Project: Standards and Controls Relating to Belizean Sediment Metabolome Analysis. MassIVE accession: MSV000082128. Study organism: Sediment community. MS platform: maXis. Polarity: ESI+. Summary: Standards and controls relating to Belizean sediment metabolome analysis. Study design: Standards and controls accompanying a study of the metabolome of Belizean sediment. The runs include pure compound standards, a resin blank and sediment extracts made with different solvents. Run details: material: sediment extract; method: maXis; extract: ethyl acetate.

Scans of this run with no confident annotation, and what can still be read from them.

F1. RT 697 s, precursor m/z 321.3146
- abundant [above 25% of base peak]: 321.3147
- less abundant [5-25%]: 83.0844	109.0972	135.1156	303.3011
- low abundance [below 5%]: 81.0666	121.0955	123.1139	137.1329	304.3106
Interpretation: Ion formula C22H41O+; adduct and structure open.

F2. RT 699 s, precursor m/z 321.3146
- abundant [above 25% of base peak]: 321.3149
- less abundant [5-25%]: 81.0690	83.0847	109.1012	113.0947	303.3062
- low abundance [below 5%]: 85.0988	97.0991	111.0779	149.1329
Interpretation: Ranked ion formulas (unconfirmed): C22H41O+ 0.49. By mass alone: 83.0847 C6H11+, 81.0690 C6H9+.

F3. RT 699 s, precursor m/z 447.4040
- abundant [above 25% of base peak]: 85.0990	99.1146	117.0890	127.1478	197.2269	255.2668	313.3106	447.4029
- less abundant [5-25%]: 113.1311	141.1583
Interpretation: Ion C26H55O5+, likely [M+H]+ of C26H54O5; structure open.

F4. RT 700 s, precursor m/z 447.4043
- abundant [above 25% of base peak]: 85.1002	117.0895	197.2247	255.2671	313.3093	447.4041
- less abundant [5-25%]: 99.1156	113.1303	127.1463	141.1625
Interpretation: Ranked ion formulas (unconfirmed): C26H55O5+ 0.40. By mass alone: 141.1625 C10H21+, 99.1156 C7H15+, 85.1002 C6H13+.

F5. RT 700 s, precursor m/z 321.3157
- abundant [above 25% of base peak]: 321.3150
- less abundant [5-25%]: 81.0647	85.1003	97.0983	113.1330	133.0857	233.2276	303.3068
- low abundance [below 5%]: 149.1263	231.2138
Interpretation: By mass alone: 85.1003 C6H13+.

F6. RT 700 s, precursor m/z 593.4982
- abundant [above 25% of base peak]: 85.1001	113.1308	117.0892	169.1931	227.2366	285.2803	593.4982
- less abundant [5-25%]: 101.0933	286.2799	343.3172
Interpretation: By mass alone: 85.1001 C6H13+.

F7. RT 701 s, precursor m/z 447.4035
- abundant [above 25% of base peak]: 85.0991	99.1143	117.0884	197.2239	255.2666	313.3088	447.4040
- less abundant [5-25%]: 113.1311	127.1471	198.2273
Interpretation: By mass alone: 127.1471 C9H19+, 113.1311 C8H17+.

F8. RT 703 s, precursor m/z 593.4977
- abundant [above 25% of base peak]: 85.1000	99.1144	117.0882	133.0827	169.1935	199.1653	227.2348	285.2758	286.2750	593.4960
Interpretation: Ion formula probably C33H69O8+.

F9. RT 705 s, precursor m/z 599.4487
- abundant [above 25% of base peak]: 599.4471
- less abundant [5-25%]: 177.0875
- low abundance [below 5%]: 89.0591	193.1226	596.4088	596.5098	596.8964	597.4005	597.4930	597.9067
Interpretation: By mass alone: 89.0591 C4H9O2+.

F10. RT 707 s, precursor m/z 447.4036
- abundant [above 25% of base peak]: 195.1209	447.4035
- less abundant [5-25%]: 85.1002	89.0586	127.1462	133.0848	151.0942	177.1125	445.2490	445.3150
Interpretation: Ion formula probably C26H55O5+. Confidence 0.57.
Ranked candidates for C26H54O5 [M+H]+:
2-[2-[2-(2-octadecoxyethoxy)ethoxy]ethoxy]ethanol, CCCCCCCCCCCCCCCCCCOCCOCCOCCOCCO (0.29)
other (0.71)
Peak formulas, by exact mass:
195.1209 C8H19O5+
85.1002 C6H13+

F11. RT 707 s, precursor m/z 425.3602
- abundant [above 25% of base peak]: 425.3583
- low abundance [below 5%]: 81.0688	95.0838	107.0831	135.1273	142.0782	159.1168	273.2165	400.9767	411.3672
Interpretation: Ion formula probably C24H50NaO4+. Another ion of the same compound would help confirm this.

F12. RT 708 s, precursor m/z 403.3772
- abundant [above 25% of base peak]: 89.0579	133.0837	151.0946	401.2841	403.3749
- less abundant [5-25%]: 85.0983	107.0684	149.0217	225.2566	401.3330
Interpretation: Ion C24H51O4+, likely [M+H]+ of C24H50O4; structure open.

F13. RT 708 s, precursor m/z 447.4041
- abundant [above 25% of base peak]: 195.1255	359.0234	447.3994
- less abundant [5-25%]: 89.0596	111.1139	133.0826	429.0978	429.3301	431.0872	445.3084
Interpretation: Ion formula probably C26H55O5+. This scan alone may not settle the call. Much of the strong signal is not assigned to this ion.

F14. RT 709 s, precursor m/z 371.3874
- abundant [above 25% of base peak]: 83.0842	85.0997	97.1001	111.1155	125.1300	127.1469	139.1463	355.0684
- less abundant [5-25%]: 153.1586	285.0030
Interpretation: Ion formula probably C24H51O2+. Confidence 0.54.
Peak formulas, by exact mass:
139.1463 C10H19+
127.1469 C9H19+
111.1155 C8H15+
97.1001 C7H13+
85.0997 C6H13+
83.0842 C6H11+

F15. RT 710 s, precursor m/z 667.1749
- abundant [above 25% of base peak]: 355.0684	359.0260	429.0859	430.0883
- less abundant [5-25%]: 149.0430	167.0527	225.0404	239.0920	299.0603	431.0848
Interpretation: Likely siloxane background ion. Confidence 0.95.

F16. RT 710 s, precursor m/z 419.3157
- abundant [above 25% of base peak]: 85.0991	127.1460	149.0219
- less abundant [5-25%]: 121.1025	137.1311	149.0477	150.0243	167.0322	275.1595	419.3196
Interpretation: Ion C26H43O4+, likely [M+H]+ of C26H42O4; structure open. Much of the strong signal is not assigned to this ion.

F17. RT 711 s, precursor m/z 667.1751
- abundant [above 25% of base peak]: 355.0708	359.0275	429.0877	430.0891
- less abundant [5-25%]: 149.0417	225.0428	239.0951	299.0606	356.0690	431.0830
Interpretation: Likely siloxane background ion. Confidence 0.95.

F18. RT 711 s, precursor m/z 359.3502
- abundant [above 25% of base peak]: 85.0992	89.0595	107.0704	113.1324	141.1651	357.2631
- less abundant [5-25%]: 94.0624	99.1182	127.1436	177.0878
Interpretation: By mass alone: 113.1324 C8H17+, 89.0595 C4H9O2+.

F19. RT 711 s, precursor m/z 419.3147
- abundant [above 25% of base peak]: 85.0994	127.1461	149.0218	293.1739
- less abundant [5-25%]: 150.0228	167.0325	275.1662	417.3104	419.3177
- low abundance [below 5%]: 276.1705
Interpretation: Ion formula C26H43O4+; adduct and structure open. This scan alone may not settle the call. Much of the strong signal is not assigned to this ion.

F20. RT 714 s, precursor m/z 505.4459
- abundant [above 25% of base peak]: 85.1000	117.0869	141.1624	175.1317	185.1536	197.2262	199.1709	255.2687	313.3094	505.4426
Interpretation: By mass alone: 141.1624 C10H21+, 85.1000 C6H13+.

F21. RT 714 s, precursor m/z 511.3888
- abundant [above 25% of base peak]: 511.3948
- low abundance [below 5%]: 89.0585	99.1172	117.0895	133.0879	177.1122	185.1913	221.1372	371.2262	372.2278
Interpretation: By mass alone: 89.0585 C4H9O2+.

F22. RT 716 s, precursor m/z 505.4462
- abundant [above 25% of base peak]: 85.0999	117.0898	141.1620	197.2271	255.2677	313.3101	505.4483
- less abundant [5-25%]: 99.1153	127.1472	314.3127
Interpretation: By mass alone: 127.1472 C9H19+, 85.0999 C6H13+.

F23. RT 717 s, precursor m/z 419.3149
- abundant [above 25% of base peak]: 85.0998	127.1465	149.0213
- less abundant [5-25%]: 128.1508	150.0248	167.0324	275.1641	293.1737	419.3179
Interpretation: [M+H]+ of C26H42O4; probably Diisononyl phthalate, CC(C)CCCCCCOC(=O)c1ccccc1C(=O)OCCCCCCC(C)C or a near isomer. This scan alone may not settle the call. Confidence 0.71.
Ranked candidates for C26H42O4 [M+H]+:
Diisononyl phthalate, CC(C)CCCCCCOC(=O)c1ccccc1C(=O)OCCCCCCC(C)C (0.71)
Bis(3,5,5-trimethylhexyl) phthalate, CC(CCOC(=O)c1ccccc1C(=O)OCCC(C)CC(C)(C)C)CC(C)(C)C (0.07)
other (0.22)
Peak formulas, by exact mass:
293.1737 C17H25O4+
167.0324 C8H7O4+
149.0213 C8H5O3+
127.1465 C9H19+
85.0998 C6H13+

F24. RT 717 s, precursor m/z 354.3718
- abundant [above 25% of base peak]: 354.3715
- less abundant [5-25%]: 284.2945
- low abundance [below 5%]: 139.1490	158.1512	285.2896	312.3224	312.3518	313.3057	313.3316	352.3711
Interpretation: Ion formula probably C23H48NO+.

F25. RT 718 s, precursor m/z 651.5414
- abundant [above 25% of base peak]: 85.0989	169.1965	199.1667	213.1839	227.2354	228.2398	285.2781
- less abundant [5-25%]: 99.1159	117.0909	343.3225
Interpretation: Ion C36H75O9+, likely [M+H]+ of C36H74O9; structure open.

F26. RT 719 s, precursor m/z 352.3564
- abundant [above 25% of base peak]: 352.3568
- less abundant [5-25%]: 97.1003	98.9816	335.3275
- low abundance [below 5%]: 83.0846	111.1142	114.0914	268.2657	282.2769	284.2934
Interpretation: Likely the lipid FA 23:1 amide (C23H45NO, [M+H]+).

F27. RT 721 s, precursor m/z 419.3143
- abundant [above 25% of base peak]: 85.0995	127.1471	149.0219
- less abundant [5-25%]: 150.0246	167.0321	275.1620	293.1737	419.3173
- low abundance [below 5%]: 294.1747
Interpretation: Tentatively Diisononyl phthalate, CC(C)CCCCCCOC(=O)c1ccccc1C(=O)OCCCCCCC(C)C or a related isomer (C26H42O4, [M+H]+). Confidence 0.64.
Ranked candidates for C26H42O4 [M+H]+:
Diisononyl phthalate, CC(C)CCCCCCOC(=O)c1ccccc1C(=O)OCCCCCCC(C)C (0.44)
Bis(3,5,5-trimethylhexyl) phthalate, CC(CCOC(=O)c1ccccc1C(=O)OCCC(C)CC(C)(C)C)CC(C)(C)C (0.06)
Di(2,6-dimethyl-4-heptyl) phthalate, CC(C)CC(CC(C)C)OC(=O)c1ccccc1C(=O)OC(CC(C)C)CC(C)C (0.03)
bis(4,6-dimethylheptyl) benzene-1,2-dicarboxylate, CC(C)CC(C)CCCOC(=O)c1ccccc1C(=O)OCCCC(C)CC(C)C (0.03)
other (0.44)
Peak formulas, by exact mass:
419.3173 C26H43O4+ precursor
293.1737 C17H25O4+
275.1620 C17H23O3+
167.0321 C8H7O4+
149.0219 C8H5O3+
127.1471 C9H19+

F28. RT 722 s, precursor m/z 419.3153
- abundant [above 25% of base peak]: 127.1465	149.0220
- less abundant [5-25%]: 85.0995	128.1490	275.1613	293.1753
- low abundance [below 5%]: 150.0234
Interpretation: [M+H]+ of C26H42O4; probably Diisononyl phthalate, CC(C)CCCCCCOC(=O)c1ccccc1C(=O)OCCCCCCC(C)C or a near isomer. Likely class: Benzene and substituted derivatives. Confidence 0.73.
Ranked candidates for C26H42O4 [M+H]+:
Diisononyl phthalate, CC(C)CCCCCCOC(=O)c1ccccc1C(=O)OCCCCCCC(C)C (0.73)
Bis(3,5,5-trimethylhexyl) phthalate, CC(CCOC(=O)c1ccccc1C(=O)OCCC(C)CC(C)(C)C)CC(C)(C)C (0.08)
other (0.19)
Peak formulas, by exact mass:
275.1613 C17H23O3+
149.0220 C8H5O3+
127.1465 C9H19+

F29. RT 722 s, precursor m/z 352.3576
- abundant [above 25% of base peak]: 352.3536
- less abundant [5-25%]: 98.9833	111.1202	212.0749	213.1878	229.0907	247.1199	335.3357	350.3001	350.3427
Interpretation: Ion formula probably C23H46NO+. This scan alone may not settle the call.

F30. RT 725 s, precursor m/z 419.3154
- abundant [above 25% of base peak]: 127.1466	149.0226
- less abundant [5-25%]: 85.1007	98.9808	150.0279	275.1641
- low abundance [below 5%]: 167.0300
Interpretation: Ion formula probably C26H43O4+. This scan alone may not settle the call. Confidence 0.83.
Ranked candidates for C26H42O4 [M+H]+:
Diisononyl phthalate, CC(C)CCCCCCOC(=O)c1ccccc1C(=O)OCCCCCCC(C)C (0.12)
other (0.88)
Peak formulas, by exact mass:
149.0226 C8H5O3+
127.1466 C9H19+
85.1007 C6H13+
